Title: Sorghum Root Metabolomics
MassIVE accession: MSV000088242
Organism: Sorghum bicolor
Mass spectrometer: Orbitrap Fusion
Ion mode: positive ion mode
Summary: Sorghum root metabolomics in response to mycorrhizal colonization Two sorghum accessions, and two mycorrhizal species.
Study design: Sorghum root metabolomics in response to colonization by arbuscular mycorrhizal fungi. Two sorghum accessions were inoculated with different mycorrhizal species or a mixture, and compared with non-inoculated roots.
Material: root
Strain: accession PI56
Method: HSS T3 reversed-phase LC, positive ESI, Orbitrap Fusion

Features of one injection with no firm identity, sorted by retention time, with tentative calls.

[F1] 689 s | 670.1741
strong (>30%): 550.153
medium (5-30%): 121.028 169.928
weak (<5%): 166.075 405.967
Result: Tentative formulas, best first: C30H33NNaO15+ 0.52. If right, neutral C30H33NO15, [M+Na]+.

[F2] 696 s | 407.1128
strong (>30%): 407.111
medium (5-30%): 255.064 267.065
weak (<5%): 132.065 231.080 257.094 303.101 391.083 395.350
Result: Losses from the precursor: C6H8O6 to 231.080. By mass alone: 132.065 C5H10NO3+.

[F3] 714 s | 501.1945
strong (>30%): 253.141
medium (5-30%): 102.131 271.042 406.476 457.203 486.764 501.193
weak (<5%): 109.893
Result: Tentative formulas, best first: C21H34NaO12+ 0.64. If right, neutral C21H34O12, [M+Na]+. Under C21H34NaO12+: main product ions: 457.203 C20H34NaO10+, 271.042 C9H12NaO8+, 253.141 C12H22NaO4+.

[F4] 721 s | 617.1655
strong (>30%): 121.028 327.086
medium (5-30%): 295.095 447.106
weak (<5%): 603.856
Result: Tentative formulas, best first: C33H29O12+ 0.67. If right, neutral C33H28O12, [M+H]+. Under C33H29O12+: peaks explained: 447.106 C25H19O8+, 327.086 C18H15O6+, 295.095 C18H15O4+, 121.028 C7H5O2+.

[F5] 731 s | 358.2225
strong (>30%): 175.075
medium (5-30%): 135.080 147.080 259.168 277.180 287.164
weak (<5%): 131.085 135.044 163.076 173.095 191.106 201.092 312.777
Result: Tentative formulas, best first: C18H32NO6+ 0.89. Under C18H32NO6+: assigned ions: 287.164 C18H23O3+, 277.180 C17H25O3+, 259.168 C17H23O2+, 175.075 C11H11O2+, 173.095 C12H13O+, 147.080 C10H11O+, 135.080 C9H11O+, 131.085 C10H11+.

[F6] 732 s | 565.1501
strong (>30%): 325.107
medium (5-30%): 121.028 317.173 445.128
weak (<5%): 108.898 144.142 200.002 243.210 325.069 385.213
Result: Tentative formulas, best first: C28H30NaO9S+ 0.30.

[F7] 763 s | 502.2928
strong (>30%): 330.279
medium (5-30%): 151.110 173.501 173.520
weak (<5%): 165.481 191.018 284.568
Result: Tentative composition C25H45NO7P+.

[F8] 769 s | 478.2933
strong (>30%): 306.279 [C20H36NO+]
weak (<5%): 98.915 101.899 166.814 171.820 276.218 306.238
Result: Tentative composition C23H45NO7P+. Likely class: Glycerophospholipids. (p = 0.65).
Structure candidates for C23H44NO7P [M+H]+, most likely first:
  0.43 GP-NAE 18:2, CCCCCC=CCC=CCCCCCCCC(=O)NCCOP(=O)(O)OCC(O)CO
  0.57 other

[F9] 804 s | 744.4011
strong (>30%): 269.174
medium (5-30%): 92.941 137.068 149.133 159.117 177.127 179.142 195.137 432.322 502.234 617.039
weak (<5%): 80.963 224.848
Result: By mass alone: 159.117 C12H15+. Tentative formulas, best first: C46H54N3O6+ 0.15.

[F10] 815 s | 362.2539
strong (>30%): 81.069 [C6H9+] 93.069 [C7H9+] 95.085 [C7H11+] 109.101 [C8H13+] 123.116 [C9H15+] 135.116 [C10H15+] 137.132 [C10H17+] 145.101 [C11H13+] 163.111 [C11H15O+] 247.206 [C17H27O+] 265.216 [C17H29O2+] 275.200
medium (5-30%): 97.101 [C7H13+] 107.085 [C8H11+] 121.101 [C9H13+] 131.085 [C10H11+] 133.101 [C10H13+] 147.116 [C11H15+] 149.096 [C10H13O+] 149.132 [C11H17+] 159.117 [C12H15+] 161.133 [C12H17+] 173.132 [C13H17+] 177.127 [C12H17O+] 229.195 [C17H25+] 257.191 292.202 [C18H28O3+•] 293.211
Result: Tentative composition C18H36NO6+. Another ion of the same compound would help confirm this. (p = 0.73)

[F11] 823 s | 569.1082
strong (>30%): 121.028 [C7H5O2+] 347.040
medium (5-30%): 206.233 329.030 337.413 355.006 431.038 449.086 [C24H17O9+] 551.091
Result: Tentative composition C31H21O11+. (p = 0.77).
Structure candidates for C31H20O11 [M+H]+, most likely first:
  0.13 COc1cc(O)c2c(=O)cc(-c3cc(O)c(O)c(-c4c(O)cc(O)c5c(=O)cc(-c6ccc(O)cc6)oc45)c3)oc2c1
  0.87 other

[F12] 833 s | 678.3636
strong (>30%): 135.080 [C9H11O+] 209.117 [C12H17O3+]
medium (5-30%): 173.095 [C12H13O+] 184.849 209.096 [C15H13O+] 325.179 [C21H25O3+] 493.258 [C30H37O6+] 635.272
Result: [M+NH4]+ of C39H48O9; best candidate, uncertain: CC(C)(c1ccc(OCC(O)CO)cc1)c1ccc(OCC(O)COc2ccc(C(C)(C)c3ccc(OCC(O)CO)cc3)cc2)cc1. Likely class: Benzene and substituted derivatives. (p = 0.55).
Structure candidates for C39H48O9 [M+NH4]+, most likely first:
  0.55 CC(C)(c1ccc(OCC(O)CO)cc1)c1ccc(OCC(O)COc2ccc(C(C)(C)c3ccc(OCC(O)CO)cc3)cc2)cc1
  0.09 COC(O)COc1ccc(C(C)(C)c2ccc(OCC(O)COc3ccc(C(C)(C)c4ccc(OCC(O)OC)cc4)cc3)cc2)cc1
  0.36 other

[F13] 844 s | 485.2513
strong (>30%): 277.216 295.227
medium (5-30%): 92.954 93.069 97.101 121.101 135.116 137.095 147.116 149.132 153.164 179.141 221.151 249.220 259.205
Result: By mass alone: 149.132 C11H17+, 147.116 C11H15+, 135.116 C10H15+, 121.101 C9H13+, 97.101 C7H13+, 93.069 C7H9+.

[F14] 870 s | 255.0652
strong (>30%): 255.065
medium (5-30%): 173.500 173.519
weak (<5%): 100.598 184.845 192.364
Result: Tentative composition C15H11O4+. A better scan would help confirm this.

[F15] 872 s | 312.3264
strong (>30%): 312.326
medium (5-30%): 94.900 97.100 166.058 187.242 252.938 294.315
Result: Tentative composition C20H42NO+.

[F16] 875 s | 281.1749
strong (>30%): 135.080 [C9H11O+]
medium (5-30%): 107.049 [C7H7O+] 173.502 173.515
weak (<5%): 94.567 95.680
Result: C16H25O4+; most likely C16H24O4 as [M+H]+. No structure assigned. (p = 0.92)

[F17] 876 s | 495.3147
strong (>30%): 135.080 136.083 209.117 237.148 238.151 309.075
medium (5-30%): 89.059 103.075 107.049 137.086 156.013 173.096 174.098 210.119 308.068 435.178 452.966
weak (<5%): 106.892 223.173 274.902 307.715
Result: By mass alone: 135.080 C9H11O+, 107.049 C7H7O+, 103.075 C5H11O2+, 89.059 C4H9O2+.

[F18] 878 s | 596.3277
strong (>30%): 229.143 [C12H21O4+]
medium (5-30%): 109.101 [C8H13+] 112.858 141.018 [C6H5O4+] 155.106 [C9H15O2+] 173.117 [C9H17O3+]
weak (<5%): 86.874 125.096 [C8H13O+] 365.916
Result: Tentative composition C27H50NO13+. (p = 0.69)

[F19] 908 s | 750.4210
strong (>30%): 135.080 [C9H11O+] 209.117 [C12H17O3+] 325.180 [C21H25O3+]
medium (5-30%): 173.095 [C12H13O+] 191.106 [C12H15O2+] 457.235 [C30H33O4+] 493.259
weak (<5%): 107.049 [C7H7O+] 118.011 281.175 [C16H25O4+]
Result: Tentatively CC(C)(c1ccc(OCC(O)CO)cc1)c1ccc(OCC(O)CCCC(O)COc2ccc(C(C)(C)c3ccc(OCC(O)CO)cc3)cc2)cc1 or a related isomer (C43H56O10, [M+NH4]+). Likely class: Benzene and substituted derivatives. (p = 0.51)
